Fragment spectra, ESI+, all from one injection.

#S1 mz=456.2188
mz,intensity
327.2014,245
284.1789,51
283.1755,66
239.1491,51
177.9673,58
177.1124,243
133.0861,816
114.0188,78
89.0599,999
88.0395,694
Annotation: Ranked ion formulas (unconfirmed): C17H34N3O11+ (88% of fragment height). Under C17H34N3O11+: fragments: 327.2014 C14H31O8+, 283.1755 C12H27O7+, 239.1491 C10H23O6+, 177.1124 C8H17O4+, 133.0861 C6H13O3+, 114.0188 C4H4NO3+, 89.0599 C4H9O2+, 88.0395 C3H6NO2+. Elutes at 12.0 min.

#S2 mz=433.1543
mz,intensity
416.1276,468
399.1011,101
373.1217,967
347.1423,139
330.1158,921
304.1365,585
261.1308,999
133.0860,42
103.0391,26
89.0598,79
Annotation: Mass differences fit NH3 to 416.1276. Ranked ion formulas (unconfirmed): C20H25N4O5S+ (90% of fragment height). Under C20H25N4O5S+: fragments: 416.1276 C20H22N3O5S+, 373.1217 C19H21N2O4S+, 347.1423 C18H23N2O3S+, 330.1158 C18H20NO3S+, 304.1365 C17H22NO2S+, 261.1308 C16H21OS+. Elutes at 11.4 min.

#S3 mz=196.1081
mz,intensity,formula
196.1081,999,precursor
181.0596,34,
178.1230,24,
178.0978,43,C9H12N3O+
178.0870,50,
168.1131,21,C8H14N3O+
154.0865,440,C8H12NO2+
150.0919,17,
140.0708,68,C7H10NO2+
126.0915,100,C7H12NO+
Annotation: C9H14N3O2+; most likely C9H13N3O2 as [M+H]+. No structure assigned. Estimated probability 0.71. Elutes at 11.9 min.

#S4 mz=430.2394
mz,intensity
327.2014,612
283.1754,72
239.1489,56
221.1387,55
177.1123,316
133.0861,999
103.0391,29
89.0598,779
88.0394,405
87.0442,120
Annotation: Low-mass fragments fit 133.0861 C6H13O3+, 89.0598 C4H9O2+, 88.0394 C3H6NO2+, 87.0442 C4H7O2+. Often a marker: 133.0861 (polyethylene glycol unit), 89.0598 (polyethylene glycol unit); isomers are possible. Elutes at 11.6 min.

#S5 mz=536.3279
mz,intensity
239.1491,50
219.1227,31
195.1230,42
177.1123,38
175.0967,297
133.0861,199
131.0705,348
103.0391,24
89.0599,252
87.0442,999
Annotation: Low-mass fragments fit 133.0861 C6H13O3+, 131.0705 C6H11O3+, 89.0599 C4H9O2+, 87.0442 C4H7O2+. Often a marker: 133.0861 (polyethylene glycol unit), 89.0599 (polyethylene glycol unit); isomers are possible. Ranked ion formulas (unconfirmed): C26H52NO6P2+ (100% of fragment height). Elutes at 12.1 min.

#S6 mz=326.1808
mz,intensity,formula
221.1021,58,C9H17O6+
177.1124,41,C8H17O4+
175.0729,34,
133.0861,450,C6H13O3+
133.0498,95,C5H9O4+
89.0598,636,C4H9O2+
89.0235,999,C3H5O3+
87.0443,25,
Annotation: Likely 1,3,6,9,12,15,18-heptaoxacycloicosan-2-one, O=C1OCCOCCOCCOCCOCCOCCO1 (C13H24O8, [M+NH4]+). Estimated probability 0.73. Elutes at 11.9 min.
Ranked candidates for C13H24O8 [M+NH4]+: 0.73 1,3,6,9,12,15,18-heptaoxacycloicosan-2-one, O=C1OCCOCCOCCOCCOCCOCCO1; 0.27 something else

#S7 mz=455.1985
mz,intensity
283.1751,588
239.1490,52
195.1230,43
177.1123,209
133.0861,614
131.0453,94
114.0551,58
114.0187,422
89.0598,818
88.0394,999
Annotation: Low-mass fragments fit 133.0861 C6H13O3+, 114.0551 C5H8NO2+, 114.0187 C4H4NO3+, 89.0598 C4H9O2+, 88.0394 C3H6NO2+. Often a marker: 133.0861 (polyethylene glycol unit), 89.0598 (polyethylene glycol unit); isomers are possible. Ranked ion formulas (unconfirmed): C16H31N4O11+ (100% of fragment height). Elutes at 11.8 min.

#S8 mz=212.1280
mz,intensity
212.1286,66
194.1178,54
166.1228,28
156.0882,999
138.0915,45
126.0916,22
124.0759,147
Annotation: C11H18NO3+; most likely C11H17NO3 as [M+H]+. No structure assigned. Much of the strong signal is not assigned to this ion. Elutes at 12.7 min.

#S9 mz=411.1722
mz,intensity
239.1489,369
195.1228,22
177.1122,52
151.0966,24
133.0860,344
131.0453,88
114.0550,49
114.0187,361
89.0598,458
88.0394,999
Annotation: Ranked ion formulas (unconfirmed): C14H27N4O10+ (100% of fragment height). The first would be C14H26N4O10 as [M+H]+. Under C14H27N4O10+: peaks explained: 239.1489 C10H23O6+, 177.1122 C8H17O4+, 133.0860 C6H13O3+, 131.0453 C4H7N2O3+, 114.0550 C5H8NO2+, 114.0187 C4H4NO3+, 89.0598 C4H9O2+, 88.0394 C3H6NO2+. Elutes at 11.4 min.

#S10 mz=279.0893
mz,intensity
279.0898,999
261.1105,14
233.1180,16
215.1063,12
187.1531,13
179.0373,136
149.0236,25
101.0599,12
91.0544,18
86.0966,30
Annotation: Ranked ion formulas (unconfirmed): C14H16ClN2O2+ (74% of fragment height). The first would be C14H15ClN2O2 as [M+H]+. Under C14H16ClN2O2+: assigned ions: 215.1063 C14H15O2+, 179.0373 C9H8ClN2+, 101.0599 C5H9O2+, 91.0544 C7H7+, 86.0966 C5H12N+. Elutes at 12.6 min.

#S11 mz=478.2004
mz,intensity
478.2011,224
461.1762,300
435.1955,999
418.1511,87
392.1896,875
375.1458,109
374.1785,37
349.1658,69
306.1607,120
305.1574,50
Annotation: Mass differences fit HNCO to 435.1955. Ranked ion formulas (unconfirmed): C23H32N3O6S+ (93% of fragment height). Under C23H32N3O6S+: fragments: 461.1762 C23H29N2O6S+, 435.1955 C22H31N2O5S+, 392.1896 C21H30NO4S+, 349.1658 C19H25O6+, 306.1607 C19H20N3O+, 305.1574 C18H25O2S+. Elutes at 11.8 min.

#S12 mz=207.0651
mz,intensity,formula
207.0656,999,precursor
189.1276,125,
189.0549,204,C11H9O3+
161.0962,81,
161.0599,186,C10H9O2+
149.0963,149,
147.1170,89,
123.1169,205,
97.0286,89,C5H5O2+
85.0285,153,C4H5O2+
Annotation: Composition C11H11O4+; not identified further. Estimated probability 0.96. Elutes at 13.0 min.

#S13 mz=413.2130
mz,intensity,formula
327.2014,73,C14H31O8+
284.1785,197,
283.1753,87,C12H27O7+
178.1158,43,
177.1123,194,C8H17O4+
134.0893,119,
133.0861,728,C6H13O3+
90.0632,101,
89.0598,999,C4H9O2+
88.0394,702,C3H6NO2+
Annotation: Best ion formula, uncertain: C16H33N2O10+. Estimated probability 0.54. Elutes at 11.6 min.
Ranked candidates for C16H32N2O10 [M+H]+: 0.16 NC(=O)NC(=O)OCCOCCOCCOCCOCCOCCOCCO (in silico); 0.84 something else

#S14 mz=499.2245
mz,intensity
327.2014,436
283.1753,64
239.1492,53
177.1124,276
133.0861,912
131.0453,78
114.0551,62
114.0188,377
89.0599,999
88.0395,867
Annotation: Low-mass fragments fit 133.0861 C6H13O3+, 114.0551 C5H8NO2+, 114.0188 C4H4NO3+, 89.0599 C4H9O2+, 88.0395 C3H6NO2+. Often a marker: 133.0861 (polyethylene glycol unit), 89.0599 (polyethylene glycol unit); isomers are possible. Ranked ion formulas (unconfirmed): C18H35N4O12+ (98% of fragment height). Elutes at 12.1 min.

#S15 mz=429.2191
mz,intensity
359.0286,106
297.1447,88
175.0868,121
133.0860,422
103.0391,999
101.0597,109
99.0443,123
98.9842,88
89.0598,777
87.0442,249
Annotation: Low-mass fragments fit 133.0860 C6H13O3+, 103.0391 C4H7O3+, 101.0597 C5H9O2+, 99.0443 C5H7O2+, 89.0598 C4H9O2+, 87.0442 C4H7O2+. Often a marker: 133.0860 (polyethylene glycol unit), 89.0598 (polyethylene glycol unit); isomers are possible. Elutes at 11.5 min.

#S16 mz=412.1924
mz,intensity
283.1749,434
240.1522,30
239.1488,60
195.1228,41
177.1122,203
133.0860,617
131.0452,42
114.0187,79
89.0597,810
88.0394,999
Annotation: Ranked ion formulas (unconfirmed): C15H30N3O10+ (91% of fragment height). Under C15H30N3O10+: peaks explained: 283.1749 C12H27O7+, 239.1488 C10H23O6+, 195.1228 C8H19O5+, 177.1122 C8H17O4+, 133.0860 C6H13O3+, 131.0452 C4H7N2O3+, 114.0187 C4H4NO3+, 89.0597 C4H9O2+, 88.0394 C3H6NO2+. Elutes at 11.4 min.

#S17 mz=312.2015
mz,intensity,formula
238.1915,138,
209.1385,75,C9H21O5+
177.1124,104,C8H17O4+
175.0967,273,
133.0861,684,C6H13O3+
131.0705,393,C6H11O3+
103.0755,135,C5H11O2+
89.0598,929,C4H9O2+
87.0442,999,C4H7O2+
59.0494,100,C3H7O+
Annotation: C13H30NO7+; most likely C13H26O7 as [M+NH4]+. No structure assigned. Estimated probability 0.80. Elutes at 12.1 min.
Ranked candidates for C13H26O7 [M+NH4]+: 0.29 COCCOCCOCCOCCOCCC(=O)OC; 0.04 OCCOCCOCCOCCOCCOCC1CO1; 0.04 COCCOCCOCCOCCOCCOCC=O; 0.63 something else

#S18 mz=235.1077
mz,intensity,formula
235.1082,682,precursor
217.1229,52,
217.0976,48,C12H13N2O2+
193.0700,638,
189.1278,51,
175.1122,52,
175.0757,49,C11H11O2+
159.0919,999,C10H11N2+
86.0966,97,
56.0498,69,C3H6N+
Annotation: C12H15N2O3+; most likely C12H14N2O3 as [M+H]+. No structure assigned. Estimated probability 0.83. Elutes at 12.6 min.

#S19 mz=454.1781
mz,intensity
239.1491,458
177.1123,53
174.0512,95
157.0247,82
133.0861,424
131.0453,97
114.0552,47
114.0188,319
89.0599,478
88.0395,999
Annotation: Low-mass fragments fit 133.0861 C6H13O3+, 114.0188 C4H4NO3+, 89.0599 C4H9O2+, 88.0395 C3H6NO2+. Often a marker: 133.0861 (polyethylene glycol unit), 89.0599 (polyethylene glycol unit); isomers are possible. Elutes at 11.7 min.

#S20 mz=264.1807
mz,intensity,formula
246.1854,23,
119.0857,165,C9H11+
115.0756,27,
58.0654,999,C3H8N+
Annotation: Best ion formula, uncertain: C12H26NO5+. Estimated probability 0.55. Elutes at 12.5 min.

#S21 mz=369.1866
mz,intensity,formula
283.1751,140,C12H27O7+
239.1490,33,
195.1229,30,
177.1123,129,C8H17O4+
133.0860,563,C6H13O3+
131.0453,32,
114.0187,43,C4H4NO3+
89.0598,999,C4H9O2+
88.0395,356,C3H6NO2+
87.0442,27,
Annotation: C14H29N2O9+; most likely C14H28N2O9 as [M+H]+. No structure assigned. Class: Carboxylic acids and derivatives. Estimated probability 0.83. Elutes at 11.4 min.
Ranked candidates for C14H28N2O9 [M+H]+: 0.21 NC(=O)NC(=O)OCCOCCOCCOCCOCCOCCO (in silico); 0.79 something else

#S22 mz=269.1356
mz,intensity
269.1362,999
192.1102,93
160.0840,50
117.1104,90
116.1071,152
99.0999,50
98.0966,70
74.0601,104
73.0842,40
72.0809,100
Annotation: Low-mass fragments fit 116.1071 C6H14NO+, 98.0966 C6H12N+, 74.0601 C3H8NO+, 72.0809 C4H10N+. Elutes at 12.4 min.

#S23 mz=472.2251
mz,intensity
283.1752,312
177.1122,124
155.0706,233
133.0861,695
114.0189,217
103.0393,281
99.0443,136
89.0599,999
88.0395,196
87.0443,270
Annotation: Low-mass fragments fit 155.0706 C8H11O3+, 133.0861 C6H13O3+, 114.0189 C4H4NO3+, 103.0393 C4H7O3+, 99.0443 C5H7O2+, 89.0599 C4H9O2+, 88.0395 C3H6NO2+, 87.0443 C4H7O2+. Often a marker: 133.0861 (polyethylene glycol unit), 89.0599 (polyethylene glycol unit); isomers are possible. Elutes at 11.8 min.

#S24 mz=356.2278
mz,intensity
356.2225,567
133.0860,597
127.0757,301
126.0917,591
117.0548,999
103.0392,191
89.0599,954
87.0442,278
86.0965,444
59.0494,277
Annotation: Ranked ion formulas (unconfirmed): C15H34NO8+ (85% of fragment height). Under C15H34NO8+: assigned ions: 133.0860 C6H13O3+, 127.0757 C7H11O2+, 117.0548 C5H9O3+, 103.0392 C4H7O3+, 89.0599 C4H9O2+, 87.0442 C4H7O2+, 59.0494 C3H7O+. Elutes at 13.5 min.

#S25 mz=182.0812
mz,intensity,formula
182.0817,86,precursor
164.0708,999,C9H10NO2+
164.0429,23,
150.0269,41,
140.0708,20,
136.0759,459,C8H10NO+
122.1047,30,
Annotation: C9H12NO3+; most likely C9H11NO3 as [M+H]+. No structure assigned. Estimated probability 0.85. Elutes at 13.4 min.
Ranked candidates for C9H11NO3 [M+H]+: 0.13 Tyrosine, NC(Cc1ccc(O)cc1)C(=O)O; 0.87 something else

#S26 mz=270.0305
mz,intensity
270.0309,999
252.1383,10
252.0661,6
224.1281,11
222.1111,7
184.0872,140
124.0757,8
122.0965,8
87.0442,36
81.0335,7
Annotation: Not annotated. Elutes at 13.4 min.

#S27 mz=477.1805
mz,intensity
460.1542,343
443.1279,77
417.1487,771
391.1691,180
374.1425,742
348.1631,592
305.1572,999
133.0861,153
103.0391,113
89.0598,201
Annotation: Mass differences fit NH3 to 460.1542. Ranked ion formulas (unconfirmed): C22H29N4O6S+ (86% of fragment height); C16H30N4NaO11+ (86% of fragment height). Under C22H29N4O6S+: peaks explained: 460.1542 C22H26N3O6S+, 417.1487 C21H25N2O5S+, 391.1691 C20H27N2O4S+, 374.1425 C20H24NO4S+, 348.1631 C19H26NO3S+, 305.1572 C18H25O2S+, 103.0391 C4H7O3+. Elutes at 11.8 min.

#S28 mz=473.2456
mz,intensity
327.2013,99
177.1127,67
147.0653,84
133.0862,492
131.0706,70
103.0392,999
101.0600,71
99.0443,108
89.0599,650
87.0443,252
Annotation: Low-mass fragments fit 133.0862 C6H13O3+, 131.0706 C6H11O3+, 103.0392 C4H7O3+, 101.0600 C5H9O2+, 99.0443 C5H7O2+, 89.0599 C4H9O2+, 87.0443 C4H7O2+. Often a marker: 133.0862 (polyethylene glycol unit), 89.0599 (polyethylene glycol unit); isomers are possible. Ranked ion formulas (unconfirmed): C17H37N4O11+ (89% of fragment height). Elutes at 11.9 min.

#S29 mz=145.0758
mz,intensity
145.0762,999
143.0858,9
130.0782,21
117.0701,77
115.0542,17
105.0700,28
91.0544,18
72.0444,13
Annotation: C9H9N2+; most likely C9H8N2 as [M+H]+. No structure assigned. Elutes at 12.9 min.

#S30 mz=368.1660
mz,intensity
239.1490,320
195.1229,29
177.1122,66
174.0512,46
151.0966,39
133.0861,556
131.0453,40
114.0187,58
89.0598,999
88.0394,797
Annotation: Ranked ion formulas (unconfirmed): C13H26N3O9+ (100% of fragment height). The first would be C13H25N3O9 as [M+H]+. Under C13H26N3O9+: peaks explained: 239.1490 C10H23O6+, 177.1122 C8H17O4+, 174.0512 C5H8N3O4+, 133.0861 C6H13O3+, 114.0187 C4H4NO3+, 89.0598 C4H9O2+, 88.0394 C3H6NO2+. Elutes at 11.4 min.

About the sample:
Instrument: Q Exactive HF
Sample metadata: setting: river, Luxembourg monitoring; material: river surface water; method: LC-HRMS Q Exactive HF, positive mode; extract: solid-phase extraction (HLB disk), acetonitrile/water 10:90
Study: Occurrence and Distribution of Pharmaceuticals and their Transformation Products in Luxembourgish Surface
